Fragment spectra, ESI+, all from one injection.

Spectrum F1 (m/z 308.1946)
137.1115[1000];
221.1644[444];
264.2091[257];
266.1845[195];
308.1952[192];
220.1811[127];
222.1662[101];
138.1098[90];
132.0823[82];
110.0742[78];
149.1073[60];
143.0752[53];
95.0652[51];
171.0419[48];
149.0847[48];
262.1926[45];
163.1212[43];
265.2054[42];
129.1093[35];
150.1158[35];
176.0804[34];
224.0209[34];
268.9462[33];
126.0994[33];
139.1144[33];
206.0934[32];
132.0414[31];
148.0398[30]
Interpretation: Ion formula probably C16H26N3O3+. This scan alone may not settle the call. Retention 2.5 min.

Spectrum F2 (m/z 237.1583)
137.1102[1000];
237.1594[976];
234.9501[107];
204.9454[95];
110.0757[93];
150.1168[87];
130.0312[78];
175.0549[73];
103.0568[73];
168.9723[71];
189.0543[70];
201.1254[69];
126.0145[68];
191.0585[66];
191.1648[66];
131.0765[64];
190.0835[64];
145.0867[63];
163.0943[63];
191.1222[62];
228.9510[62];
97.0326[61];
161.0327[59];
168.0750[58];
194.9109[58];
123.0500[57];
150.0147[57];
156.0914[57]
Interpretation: Ion formula probably C13H21N2O2+. Much of the strong signal is not assigned to this ion. Retention 2.6 min.

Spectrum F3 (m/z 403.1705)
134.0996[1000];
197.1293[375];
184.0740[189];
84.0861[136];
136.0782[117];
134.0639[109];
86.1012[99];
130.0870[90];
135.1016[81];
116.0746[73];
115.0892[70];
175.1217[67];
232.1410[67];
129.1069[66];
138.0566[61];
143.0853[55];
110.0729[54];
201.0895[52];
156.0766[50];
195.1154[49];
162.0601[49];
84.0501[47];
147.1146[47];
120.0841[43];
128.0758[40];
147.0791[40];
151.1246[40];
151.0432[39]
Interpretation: Ion formula probably C20H28NaO7+. This spectrum alone may not be enough to confirm it. Much of the strong signal is not assigned to this ion. Retention 2.6 min.

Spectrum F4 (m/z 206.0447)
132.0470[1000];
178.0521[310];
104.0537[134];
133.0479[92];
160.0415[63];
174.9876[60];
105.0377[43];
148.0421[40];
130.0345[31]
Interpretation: Composition C10H8NO4+; not identified further. This scan alone may not settle the call. Much of the strong signal is not assigned to this ion. Retention 2.6 min.

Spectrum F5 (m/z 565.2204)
197.1296[1000];
134.0989[635] C6H13FNO+;
223.1089[156] C11H15N2O3+;
195.1138[93];
241.1178[88] C9H16F3N2O2+;
385.1572[81];
135.1006[76];
151.1270[75];
198.1353[67];
138.0597[65];
264.0414[51];
394.0825[48] C18H12F4N3O3+;
224.1086[46];
336.1875[44];
371.1893[43];
237.1334[42];
238.0496[42];
341.1619[41];
259.1430[41];
359.1744[41];
234.1205[40] C10H15F3N3+;
121.0944[39];
171.0486[39];
231.0943[39];
264.1336[39];
328.1339[39];
131.0517[38];
243.1544[38]
Interpretation: [M+H]+ of C28H29F5N4O3; a weak lead is CNC(Cc1ccccc1)C(=O)N1CCCC1C(=O)NC(Cc1c[nH]c2ccccc12)C(=O)C(F)(F)C(F)(F)F or something close to it. This scan alone may not settle the call. Confidence 0.64. Retention 2.6 min.
Ranked candidates for C28H29F5N4O3 [M+H]+: CNC(Cc1ccccc1)C(=O)N1CCCC1C(=O)NC(Cc1c[nH]c2ccccc12)C(=O)C(F)(F)C(F)(F)F, p=0.64; other, p=0.36

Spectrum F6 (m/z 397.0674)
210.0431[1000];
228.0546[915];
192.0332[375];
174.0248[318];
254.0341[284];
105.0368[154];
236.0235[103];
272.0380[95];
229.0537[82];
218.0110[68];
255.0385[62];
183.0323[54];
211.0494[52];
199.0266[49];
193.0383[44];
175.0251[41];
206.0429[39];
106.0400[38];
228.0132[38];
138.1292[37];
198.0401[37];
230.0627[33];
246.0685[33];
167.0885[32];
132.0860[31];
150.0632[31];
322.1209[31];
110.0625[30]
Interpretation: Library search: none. Candidate ion formulas, none certain: C16H17N2O8S+, score 0.40. Retention 2.7 min.

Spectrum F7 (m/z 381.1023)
202.0485[1000] C9H9NNaO3+;
295.1020[290];
203.0534[100];
105.0380[86];
210.0446[85];
196.0553[66];
228.0558[60];
254.0336[44];
296.0991[31]
Interpretation: Composition C18H18N2NaO6+; not identified further. This scan alone may not settle the call. Confidence 0.91. Retention 2.7 min.

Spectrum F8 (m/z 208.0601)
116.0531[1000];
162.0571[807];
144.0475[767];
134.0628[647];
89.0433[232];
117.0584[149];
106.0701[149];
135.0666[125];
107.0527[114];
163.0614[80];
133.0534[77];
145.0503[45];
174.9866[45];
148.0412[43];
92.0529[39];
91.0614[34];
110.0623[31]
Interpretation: Composition C10H10NO4+; not identified further. Another ion of the same compound would help confirm this. Much of the strong signal is not assigned to this ion. Retention 2.8 min.

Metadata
Source: Mus musculus
MS platform: maXis 4G
Extract: methanol-water (7:3)
Time: time point 1
Treatment: glycocholic acid gavage
Material: feces
Study: Bile acids gavage experiment
